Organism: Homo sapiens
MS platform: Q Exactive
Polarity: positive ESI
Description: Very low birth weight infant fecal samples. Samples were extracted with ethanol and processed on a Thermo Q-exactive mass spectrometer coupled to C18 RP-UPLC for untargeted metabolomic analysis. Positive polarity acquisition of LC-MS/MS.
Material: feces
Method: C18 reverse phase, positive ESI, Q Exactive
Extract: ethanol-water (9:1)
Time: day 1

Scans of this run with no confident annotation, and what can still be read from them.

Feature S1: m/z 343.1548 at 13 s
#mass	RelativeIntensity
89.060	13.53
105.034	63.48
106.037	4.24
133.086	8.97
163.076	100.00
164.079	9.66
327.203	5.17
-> Tentatively Di(propylene glycol) dibenzoate, CC(COCC(C)OC(=O)c1ccccc1)OC(=O)c1ccccc1 (C20H22O5, [M+H]+). Estimated probability 0.60.
Peaks:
  105.034 C7H5O+
  163.076 C10H11O2+ (loss of C10H12O3)
Candidates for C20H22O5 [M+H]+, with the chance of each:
  Di(propylene glycol) dibenzoate, CC(COCC(C)OC(=O)c1ccccc1)OC(=O)c1ccccc1, p=60%
  2-(2-benzoyloxypropoxy)propyl benzoate, CC(COC(=O)c1ccccc1)OCC(C)OC(=O)c1ccccc1, p=11%
  3-(3-benzoyloxypropoxy)propyl benzoate, O=C(OCCCOCCCOC(=O)c1ccccc1)c1ccccc1, p=10%
  2-(1-benzoyloxypropan-2-yloxy)propyl benzoate, CC(COC(=O)c1ccccc1)OC(C)COC(=O)c1ccccc1, p=9%
  not listed, p=10%

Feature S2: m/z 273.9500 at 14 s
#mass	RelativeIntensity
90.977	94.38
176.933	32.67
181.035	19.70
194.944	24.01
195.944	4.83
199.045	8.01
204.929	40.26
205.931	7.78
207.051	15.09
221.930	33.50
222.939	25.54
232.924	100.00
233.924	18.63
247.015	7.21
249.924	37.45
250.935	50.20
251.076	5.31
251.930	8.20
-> Likely inorganic or metal-containing ion. Estimated probability 0.80.

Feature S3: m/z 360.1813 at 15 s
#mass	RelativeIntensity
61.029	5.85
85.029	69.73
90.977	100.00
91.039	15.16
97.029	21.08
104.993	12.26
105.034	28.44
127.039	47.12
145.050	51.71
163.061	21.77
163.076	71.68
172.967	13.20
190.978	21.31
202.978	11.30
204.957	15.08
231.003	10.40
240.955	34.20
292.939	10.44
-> The ion is C20H26NO5+. This scan alone may not settle the call. Estimated probability 0.97.
Peaks:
  61.029 C2H5O2+
  85.029 C4H5O2+
  91.039 C3H7O3+
  97.029 C5H5O2+
  105.034 C7H5O+
  127.039 C6H7O3+
  145.050 C6H9O4+
  163.061 C6H11O5+ (loss of C14H15N)
  163.076 C10H11O2+ (loss of C10H15NO3)

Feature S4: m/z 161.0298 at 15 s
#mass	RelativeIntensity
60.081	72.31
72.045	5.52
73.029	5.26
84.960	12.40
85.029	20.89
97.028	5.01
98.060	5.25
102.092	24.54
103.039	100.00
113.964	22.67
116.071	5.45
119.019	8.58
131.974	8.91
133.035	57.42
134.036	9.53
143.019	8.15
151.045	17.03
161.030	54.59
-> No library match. Formula: undetermined. Precursor loses CO to 133.035.

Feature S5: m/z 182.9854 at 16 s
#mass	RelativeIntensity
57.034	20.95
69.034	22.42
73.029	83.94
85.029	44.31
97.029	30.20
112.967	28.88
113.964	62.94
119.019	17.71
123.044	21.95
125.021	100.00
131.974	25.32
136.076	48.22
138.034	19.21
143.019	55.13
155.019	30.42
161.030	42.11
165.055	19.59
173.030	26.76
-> Probably not a sample metabolite as such: iron adduct ion, FeC5H7N2O2+. This scan alone may not settle the call. Estimated probability 0.88.

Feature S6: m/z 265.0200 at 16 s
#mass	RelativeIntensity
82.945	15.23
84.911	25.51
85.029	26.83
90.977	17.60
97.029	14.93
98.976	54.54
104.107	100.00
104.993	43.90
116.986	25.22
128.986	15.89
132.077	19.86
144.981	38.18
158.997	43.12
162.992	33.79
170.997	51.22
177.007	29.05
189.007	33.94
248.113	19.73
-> Probably not a sample metabolite as such: calcium adduct ion, CaC11H13O3S+. Estimated probability 0.60.

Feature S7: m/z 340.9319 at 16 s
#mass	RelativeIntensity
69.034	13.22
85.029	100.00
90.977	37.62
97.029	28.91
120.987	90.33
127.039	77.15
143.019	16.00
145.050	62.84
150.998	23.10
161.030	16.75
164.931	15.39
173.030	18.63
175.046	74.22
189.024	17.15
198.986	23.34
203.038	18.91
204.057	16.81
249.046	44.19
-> Likely inorganic or metal-containing ion. This scan alone may not settle the call. Estimated probability 0.77.

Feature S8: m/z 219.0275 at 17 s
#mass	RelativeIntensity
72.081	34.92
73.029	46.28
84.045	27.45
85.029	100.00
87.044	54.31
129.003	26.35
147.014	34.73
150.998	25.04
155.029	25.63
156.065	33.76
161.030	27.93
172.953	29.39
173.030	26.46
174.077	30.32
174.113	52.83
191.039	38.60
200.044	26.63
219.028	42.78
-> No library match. Formula: undetermined. Small ions: 85.029 C4H5O2+, 84.045 C4H6NO+, 73.029 C3H5O2+. Commonly read as 84.045 (glutamate or glutamine fragment), though other structures fit.

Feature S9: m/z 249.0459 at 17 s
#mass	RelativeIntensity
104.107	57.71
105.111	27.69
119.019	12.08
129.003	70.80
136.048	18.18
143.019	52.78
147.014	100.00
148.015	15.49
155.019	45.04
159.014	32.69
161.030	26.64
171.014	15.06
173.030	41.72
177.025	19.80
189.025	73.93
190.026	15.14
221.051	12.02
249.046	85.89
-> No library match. Formula: undetermined. Precursor loses CO to 221.051, C2H4O2 to 189.025.

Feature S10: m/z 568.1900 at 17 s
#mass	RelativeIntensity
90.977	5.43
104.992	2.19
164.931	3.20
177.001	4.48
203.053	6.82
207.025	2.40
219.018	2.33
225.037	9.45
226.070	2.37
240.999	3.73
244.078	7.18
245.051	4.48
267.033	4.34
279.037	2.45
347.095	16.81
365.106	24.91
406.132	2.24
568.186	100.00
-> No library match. Ranked ion formulas (unconfirmed): C23H40NO9P2S+, score 0.08.

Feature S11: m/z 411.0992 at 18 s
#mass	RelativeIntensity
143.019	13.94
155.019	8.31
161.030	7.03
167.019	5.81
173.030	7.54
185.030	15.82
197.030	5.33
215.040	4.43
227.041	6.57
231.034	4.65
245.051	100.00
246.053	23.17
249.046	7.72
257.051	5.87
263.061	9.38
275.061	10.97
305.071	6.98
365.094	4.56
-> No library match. Ranked ion formulas (unconfirmed): C19H20N2NaO5S+, score 0.09.

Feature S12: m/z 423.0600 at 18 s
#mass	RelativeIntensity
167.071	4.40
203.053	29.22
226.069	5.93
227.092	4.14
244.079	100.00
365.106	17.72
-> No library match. Ranked ion formulas (unconfirmed): C15H19O12S+, score 0.44; C16H15N4O8S+, score 0.09.

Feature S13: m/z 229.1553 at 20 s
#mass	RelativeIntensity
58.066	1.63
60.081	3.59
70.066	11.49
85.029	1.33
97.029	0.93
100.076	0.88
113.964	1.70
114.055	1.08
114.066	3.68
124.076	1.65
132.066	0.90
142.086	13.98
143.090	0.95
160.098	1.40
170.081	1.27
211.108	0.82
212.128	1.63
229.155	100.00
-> Tentatively Tmap, CC(C(=O)N1CCCC1C(=O)[O-])[N+](C)(C)C (C11H21N2O3, [M]+). Estimated probability 0.67.
Peaks:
  58.066 C3H8N+ (loss of C8H13NO3)
  60.081 C3H10N+ (loss of C8H11NO3)
  70.066 C4H8N+ (loss of C7H13NO3)
  85.029 C4H5O2+ (loss of C7H16N2O)
  97.029 C5H5O2+ (loss of C6H16N2O)
  100.076 C5H10NO+ (loss of C6H11NO2)
  114.055 C5H8NO2+ (loss of C6H13NO)
  124.076 C7H10NO+ (loss of C4H11NO2)
  132.066 C5H10NO3+ (loss of C6H11N)
  142.086 C7H12NO2+ (loss of C4H9NO)
  160.098 C7H14NO3+ (loss of C4H7N)
  170.081 C8H12NO3+ (loss of C3H9N)
  212.128 C11H18NO3+ (loss of NH3)
  229.155 C11H21N2O3+ precursor
Candidates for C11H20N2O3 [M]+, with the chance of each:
  Tmap, CC(C(=O)N1CCCC1C(=O)[O-])[N+](C)(C)C, p=67%
  not listed, p=33%

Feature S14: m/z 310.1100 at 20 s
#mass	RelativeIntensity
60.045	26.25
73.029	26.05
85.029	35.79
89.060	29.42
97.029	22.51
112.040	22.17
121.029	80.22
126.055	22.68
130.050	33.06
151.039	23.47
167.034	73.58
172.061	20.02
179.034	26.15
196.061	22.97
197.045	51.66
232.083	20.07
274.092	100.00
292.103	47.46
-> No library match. Formula: undetermined. Small ions: 130.050 C5H8NO3+, 112.040 C5H6NO2+, 89.060 C4H9O2+, 85.029 C4H5O2+, 73.029 C3H5O2+, 60.045 C2H6NO+. Commonly read as 89.060 (polyethylene glycol unit), though other structures fit.

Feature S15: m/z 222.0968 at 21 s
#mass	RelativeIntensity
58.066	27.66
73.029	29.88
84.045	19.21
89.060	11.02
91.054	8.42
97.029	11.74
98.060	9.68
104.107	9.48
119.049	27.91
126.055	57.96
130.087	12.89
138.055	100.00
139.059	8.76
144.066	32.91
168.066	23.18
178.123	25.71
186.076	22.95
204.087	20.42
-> [M+H]+ of C8H15NO6; a weak lead is N-acetylglucosamine, CC(=O)NC1C(O)OC(CO)C(O)C1O or something close to it. Likely class: Organooxygen compounds. Estimated probability 0.67.
Peaks:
  58.066 C3H8N+ (loss of C5H8O6)
  73.029 C3H5O2+ (loss of C5H11NO4)
  84.045 C4H6NO+ (loss of C4H10O5)
  89.060 C4H9O2+ (loss of C4H7NO4)
  91.054 C7H7+ (loss of CH9NO6)
  97.029 C5H5O2+ (loss of C3H11NO4)
  98.060 C5H8NO+ (loss of C3H8O5)
  104.107 C5H14NO+ (loss of C3H2O5)
  126.055 C6H8NO2+ (loss of C2H8O4)
  130.087 C6H12NO2+ (loss of C2H4O4)
  138.055 C7H8NO2+ (loss of CH8O4)
  144.066 C6H10NO3+ (loss of C2H6O3)
  168.066 C8H10NO3+ (loss of 3 H2O)
  186.076 C8H12NO4+ (loss of 2 H2O)
  204.087 C8H14NO5+ (loss of H2O)
Candidates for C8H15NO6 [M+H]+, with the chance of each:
  N-Acetyl-D-Mannosamine, CC(=O)NC(C=O)C(O)C(O)C(O)CO, p=17%
  N-acetylglucosamine, CC(=O)NC1C(O)OC(CO)C(O)C1O, p=15%
  CC(=O)NC1C(O)C(O)OC(CO)C1O, p=4%
  N-[(2S,3R,4R,5R)-2,3,4,5,6-pentahydroxyhexylidene]acetamide, CC(=O)N=CC(O)C(O)C(O)C(O)CO, p=3%
  not listed, p=61%

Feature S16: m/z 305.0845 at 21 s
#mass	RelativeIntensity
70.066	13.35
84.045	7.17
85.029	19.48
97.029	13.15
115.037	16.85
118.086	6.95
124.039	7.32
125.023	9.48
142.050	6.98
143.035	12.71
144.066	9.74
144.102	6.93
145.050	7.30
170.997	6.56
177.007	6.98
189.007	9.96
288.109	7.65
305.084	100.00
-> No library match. Formula: undetermined. Small ions: 144.066 C6H10NO3+, 142.050 C6H8NO3+, 118.086 C5H12NO2+, 97.029 C5H5O2+, 85.029 C4H5O2+, 84.045 C4H6NO+, 70.066 C4H8N+. Commonly read as 84.045 (glutamate or glutamine fragment), 70.066 (proline immonium), though other structures fit.

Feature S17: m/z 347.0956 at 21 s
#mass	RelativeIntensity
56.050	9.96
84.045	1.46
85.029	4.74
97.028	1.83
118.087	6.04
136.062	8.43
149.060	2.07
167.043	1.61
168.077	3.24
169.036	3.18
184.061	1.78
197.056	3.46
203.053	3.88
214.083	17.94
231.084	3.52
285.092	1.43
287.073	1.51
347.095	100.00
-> Best ion formula, uncertain: C12H20NaO10+. This scan alone may not settle the call.

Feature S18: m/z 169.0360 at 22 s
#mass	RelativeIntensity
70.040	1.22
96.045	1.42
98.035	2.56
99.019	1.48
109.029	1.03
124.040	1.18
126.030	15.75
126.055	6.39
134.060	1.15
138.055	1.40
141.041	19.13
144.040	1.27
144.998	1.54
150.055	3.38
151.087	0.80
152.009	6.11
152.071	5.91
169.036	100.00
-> Tentatively Uric acid, O=c1[nH]c(=O)c2[nH]c(O)nc2[nH]1 (C5H4N4O3, [M+H]+). Estimated probability 0.52.
Peaks:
  98.035 C3H4N3O+ (loss of C2HNO2)
  99.019 C3H3N2O2+ (loss of C2H2N2O)
  126.030 C4H4N3O2+ (loss of HNCO)
  141.041 C4H5N4O2+ (loss of CO)
  169.036 C5H5N4O3+ precursor
Candidates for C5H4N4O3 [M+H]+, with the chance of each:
  Uric acid, O=c1[nH]c(=O)c2[nH]c(O)nc2[nH]1, p=52%
  2,4-dihydro-1H-pyrazolo[4,3-d]pyrimidine-3,5,7-trione, O=c1[nH]c(=O)c2[nH][nH]c(=O)c2[nH]1, p=4%
  not listed, p=44%

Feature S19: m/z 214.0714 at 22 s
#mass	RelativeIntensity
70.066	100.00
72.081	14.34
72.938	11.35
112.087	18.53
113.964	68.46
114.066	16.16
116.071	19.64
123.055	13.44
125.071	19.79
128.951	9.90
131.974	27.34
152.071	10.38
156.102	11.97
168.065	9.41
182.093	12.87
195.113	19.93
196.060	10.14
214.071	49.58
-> Best ion formula, uncertain: C9H12NO5+.

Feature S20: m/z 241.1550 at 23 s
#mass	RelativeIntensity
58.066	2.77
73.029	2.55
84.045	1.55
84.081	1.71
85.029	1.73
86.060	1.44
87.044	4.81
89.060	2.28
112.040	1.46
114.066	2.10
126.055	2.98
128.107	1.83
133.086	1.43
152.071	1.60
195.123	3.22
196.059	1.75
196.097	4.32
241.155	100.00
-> Best ion formula, uncertain: C12H21N2O3+. Estimated probability 0.58.
Peaks:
  58.066 C3H8N+ (loss of C9H13NO3)
  73.029 C3H5O2+ (loss of C9H16N2O)
  84.045 C4H6NO+ (loss of C8H15NO2)
  84.081 C5H10N+ (loss of C7H11NO3)
  85.029 C4H5O2+ (loss of C8H16N2O)
  86.060 C4H8NO+ (loss of C8H13NO2)
  87.044 C4H7O2+ (loss of C8H14N2O)
  112.040 C5H6NO2+ (loss of C7H15NO)
  126.055 C6H8NO2+ (loss of C6H13NO)
  128.107 C7H14NO+ (loss of C5H7NO2)
  152.071 C8H10NO2+ (loss of C4H11NO)
  196.097 C10H14NO3+ (loss of C2H7N)
  241.155 C12H21N2O3+ precursor

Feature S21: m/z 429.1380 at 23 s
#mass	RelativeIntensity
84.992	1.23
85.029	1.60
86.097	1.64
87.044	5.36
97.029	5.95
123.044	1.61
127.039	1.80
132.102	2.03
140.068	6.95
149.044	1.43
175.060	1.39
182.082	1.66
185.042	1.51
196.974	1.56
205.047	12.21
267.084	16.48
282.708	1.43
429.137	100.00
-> [M+Na]+ of C17H26O11; a weak lead is COc1cc(C(O)C(O)CO)cc(OC)c1OC1OC(CO)C(O)C(O)C1O or something close to it. This scan alone may not settle the call. Estimated probability 0.59.
Peaks:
  84.992 C3HO3+
  85.029 C4H5O2+
  87.044 C4H7O2+
  97.029 C5H5O2+
  123.044 C7H7O2+
  127.039 C6H7O3+
  149.044 C5H9O5+
  175.060 C7H11O5+
  185.042 C6H10NaO5+
  205.047 C9H10NaO4+
  267.084 C11H16NaO6+ (loss of C6H10O5)
  429.137 C17H26NaO11+ precursor
Candidates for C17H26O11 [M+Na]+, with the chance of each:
  COc1cc(C(O)C(O)CO)cc(OC)c1OC1OC(CO)C(O)C(O)C1O, p=59%
  not listed, p=41%

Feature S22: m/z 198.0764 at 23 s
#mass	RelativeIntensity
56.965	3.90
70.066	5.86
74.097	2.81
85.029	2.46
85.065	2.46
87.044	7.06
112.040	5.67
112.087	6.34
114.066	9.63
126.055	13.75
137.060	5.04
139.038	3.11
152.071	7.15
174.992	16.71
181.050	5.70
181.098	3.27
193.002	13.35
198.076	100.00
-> Probably not a sample metabolite as such: calcium adduct ion, CaC3H16N3O4+. Estimated probability 0.56.

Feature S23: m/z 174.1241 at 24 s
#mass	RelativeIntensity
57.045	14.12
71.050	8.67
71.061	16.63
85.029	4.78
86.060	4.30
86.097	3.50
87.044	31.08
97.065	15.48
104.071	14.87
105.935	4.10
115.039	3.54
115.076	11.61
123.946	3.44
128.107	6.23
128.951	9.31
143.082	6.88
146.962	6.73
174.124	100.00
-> Likely formula C7H15N3O2 ([M+H]+, ion C7H16N3O2+). Estimated probability 0.82.
Peaks:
  57.045 C2H5N2+ (loss of C5H11NO2)
  71.050 C4H7O+ (loss of C3H9N3O)
  71.061 C3H7N2+ (loss of C4H9NO2)
  85.029 C4H5O2+ (loss of C3H11N3)
  86.060 C4H8NO+ (loss of C3H8N2O)
  86.097 C5H12N+ (loss of C2H4N2O2)
  87.044 C4H7O2+ (loss of C3H9N3)
  97.065 C6H9O+ (loss of CH7N3O)
  104.071 C4H10NO2+ (loss of C3H6N2)
  115.076 C6H11O2+ (loss of CH5N3)
  143.082 C6H11N2O2+ (loss of CH5N)
  174.124 C7H16N3O2+ precursor

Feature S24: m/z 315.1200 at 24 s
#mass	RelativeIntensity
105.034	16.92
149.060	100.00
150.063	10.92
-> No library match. Ranked ion formulas (unconfirmed): C13H19N2O7+, score 0.19.

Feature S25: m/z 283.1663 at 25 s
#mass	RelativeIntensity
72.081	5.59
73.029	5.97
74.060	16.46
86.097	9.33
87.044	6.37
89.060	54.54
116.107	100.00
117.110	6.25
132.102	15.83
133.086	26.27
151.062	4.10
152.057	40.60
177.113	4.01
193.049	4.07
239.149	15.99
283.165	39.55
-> Likely formula C14H22N2O4 ([M+H]+, ion C14H23N2O4+). Estimated probability 0.83.
Peaks:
  72.081 C4H10N+
  73.029 C3H5O2+
  74.060 C3H8NO+
  86.097 C5H12N+ (loss of C9H11NO4)
  87.044 C4H7O2+ (loss of C10H16N2O2)
  116.107 C6H14NO+ (loss of C8H9NO3)
  132.102 C6H14NO2+ (loss of C8H9NO2)
  283.165 C14H23N2O4+ precursor
Candidates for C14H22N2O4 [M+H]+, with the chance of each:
  Hydroxyatenolol, CC(C)NCC(O)COc1ccc(C(O)C(N)=O)cc1, p=30%
  not listed, p=70%
